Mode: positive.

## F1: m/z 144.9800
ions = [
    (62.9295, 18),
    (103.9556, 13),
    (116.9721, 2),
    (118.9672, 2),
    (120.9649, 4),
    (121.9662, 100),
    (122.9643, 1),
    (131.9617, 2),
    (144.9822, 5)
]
Likely inorganic or metal-containing ion. Confidence 0.80. Retention time: 570 s.

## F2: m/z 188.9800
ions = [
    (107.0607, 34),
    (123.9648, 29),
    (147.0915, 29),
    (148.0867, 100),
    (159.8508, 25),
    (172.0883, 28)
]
Likely inorganic or metal-containing ion. This scan alone may not settle the call. Confidence 0.73. Retention time: 569 s.

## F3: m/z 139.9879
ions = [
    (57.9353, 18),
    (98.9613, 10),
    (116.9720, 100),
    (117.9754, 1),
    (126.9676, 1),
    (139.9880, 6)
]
Likely inorganic or metal-containing ion. Confidence 0.80. Retention time: 571 s.

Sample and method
Organism or sample type: Mus musculus
Acquired on: Q Exactive
Preparation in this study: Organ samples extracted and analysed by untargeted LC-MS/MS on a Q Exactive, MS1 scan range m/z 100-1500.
Sex: female
Material: brain
Title: ABX 3D Mouse Plates 22-28
Tags: 3DMouse
